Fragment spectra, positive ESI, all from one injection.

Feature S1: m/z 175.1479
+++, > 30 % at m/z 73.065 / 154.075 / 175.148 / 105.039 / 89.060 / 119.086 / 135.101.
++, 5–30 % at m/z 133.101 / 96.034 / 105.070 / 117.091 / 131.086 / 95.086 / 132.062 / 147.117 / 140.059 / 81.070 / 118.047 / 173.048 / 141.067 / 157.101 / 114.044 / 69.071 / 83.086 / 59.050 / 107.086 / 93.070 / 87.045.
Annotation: Fragments with one fitting formula: 147.117 C11H15+, 133.101 C10H13+, 131.086 C10H11+, 119.086 C9H11+, 105.070 C8H9+. Eluted at 2417 s.

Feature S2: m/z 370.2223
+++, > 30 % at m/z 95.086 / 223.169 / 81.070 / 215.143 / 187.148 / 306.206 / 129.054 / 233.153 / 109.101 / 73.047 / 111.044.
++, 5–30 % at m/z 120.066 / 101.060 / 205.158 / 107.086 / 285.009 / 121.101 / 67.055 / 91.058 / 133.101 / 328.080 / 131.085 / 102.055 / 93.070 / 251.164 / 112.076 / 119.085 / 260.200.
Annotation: Fragments with one fitting formula: 133.101 C10H13+, 131.085 C10H11+, 129.054 C6H9O3+, 120.066 C4H10NO3+, 119.085 C9H11+, 112.076 C6H10NO+, 111.044 C6H7O2+, 109.101 C8H13+, 107.086 C8H11+, 102.055 C4H8NO2+, 101.060 C5H9O2+, 95.086 C7H11+, 93.070 C7H9+. Eluted at 2411 s.

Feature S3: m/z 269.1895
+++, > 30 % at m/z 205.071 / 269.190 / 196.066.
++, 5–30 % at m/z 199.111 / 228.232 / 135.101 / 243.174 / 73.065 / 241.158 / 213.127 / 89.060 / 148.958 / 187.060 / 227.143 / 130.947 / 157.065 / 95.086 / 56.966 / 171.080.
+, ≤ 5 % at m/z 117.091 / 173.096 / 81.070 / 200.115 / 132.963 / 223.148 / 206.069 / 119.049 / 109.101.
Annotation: Fragments with one fitting formula: 135.101 C6H15O3+, 95.086 C7H11+. Eluted at 2422 s.

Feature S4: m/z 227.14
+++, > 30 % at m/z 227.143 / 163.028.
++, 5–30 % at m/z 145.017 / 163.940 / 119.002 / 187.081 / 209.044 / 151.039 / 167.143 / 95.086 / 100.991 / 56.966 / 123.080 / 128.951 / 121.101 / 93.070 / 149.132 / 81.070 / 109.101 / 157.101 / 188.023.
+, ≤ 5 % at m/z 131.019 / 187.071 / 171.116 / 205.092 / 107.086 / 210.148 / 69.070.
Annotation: Fragments with one fitting formula: 171.116 C13H15+, 157.101 C12H13+, 149.132 C11H17+, 123.080 C8H11O+, 109.101 C8H13+, 107.086 C8H11+, 95.086 C7H11+, 93.070 C7H9+. Eluted at 2404 s.

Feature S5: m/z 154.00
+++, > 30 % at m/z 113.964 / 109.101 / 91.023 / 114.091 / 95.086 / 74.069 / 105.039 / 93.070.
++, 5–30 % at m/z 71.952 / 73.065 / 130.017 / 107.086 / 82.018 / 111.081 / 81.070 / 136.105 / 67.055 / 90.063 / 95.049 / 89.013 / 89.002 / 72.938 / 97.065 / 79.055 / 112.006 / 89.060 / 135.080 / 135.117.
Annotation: Unassigned. Eluted at 2408 s.

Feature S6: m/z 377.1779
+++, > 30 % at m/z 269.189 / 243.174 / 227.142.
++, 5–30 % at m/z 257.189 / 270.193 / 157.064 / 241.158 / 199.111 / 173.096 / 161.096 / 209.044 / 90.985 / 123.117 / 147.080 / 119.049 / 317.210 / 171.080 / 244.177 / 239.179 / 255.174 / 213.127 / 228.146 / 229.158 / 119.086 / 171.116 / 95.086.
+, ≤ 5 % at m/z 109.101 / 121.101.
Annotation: Fragments with one fitting formula: 171.116 C13H15+, 171.080 C12H11O+, 161.096 C11H13O+, 147.080 C10H11O+, 123.117 C9H15+, 119.086 C9H11+, 95.086 C7H11+. Eluted at 2405 s.

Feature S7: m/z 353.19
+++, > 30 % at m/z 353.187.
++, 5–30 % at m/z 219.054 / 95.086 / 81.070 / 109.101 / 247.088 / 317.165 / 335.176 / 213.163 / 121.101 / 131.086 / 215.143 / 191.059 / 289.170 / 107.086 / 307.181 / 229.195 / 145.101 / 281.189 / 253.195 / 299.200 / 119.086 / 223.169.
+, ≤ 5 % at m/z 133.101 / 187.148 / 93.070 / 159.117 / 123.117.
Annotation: Fragments with one fitting formula: 159.117 C12H15+, 145.101 C11H13+, 133.101 C10H13+, 131.086 C10H11+, 123.117 C9H15+, 119.086 C9H11+, 109.101 C8H13+, 107.086 C8H11+, 95.086 C7H11+, 93.070 C7H9+. Eluted at 2421 s.

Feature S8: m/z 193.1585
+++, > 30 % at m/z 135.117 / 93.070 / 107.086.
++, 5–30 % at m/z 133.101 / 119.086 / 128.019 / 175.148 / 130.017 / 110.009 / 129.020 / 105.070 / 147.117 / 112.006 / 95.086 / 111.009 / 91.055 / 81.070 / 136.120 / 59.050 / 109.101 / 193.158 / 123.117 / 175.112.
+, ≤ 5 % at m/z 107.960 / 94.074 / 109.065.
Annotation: Fragments with one fitting formula: 147.117 C11H15+, 135.117 C10H15+, 133.101 C10H13+, 123.117 C9H15+, 119.086 C9H11+, 109.101 C8H13+, 107.086 C8H11+, 105.070 C8H9+, 95.086 C7H11+, 93.070 C7H9+, 91.055 C7H7+. Eluted at 2419 s.

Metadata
Source: Aspergillus wentii
Acquired on: Q Exactive
Dataset: FAC-MS A terreus
MassIVE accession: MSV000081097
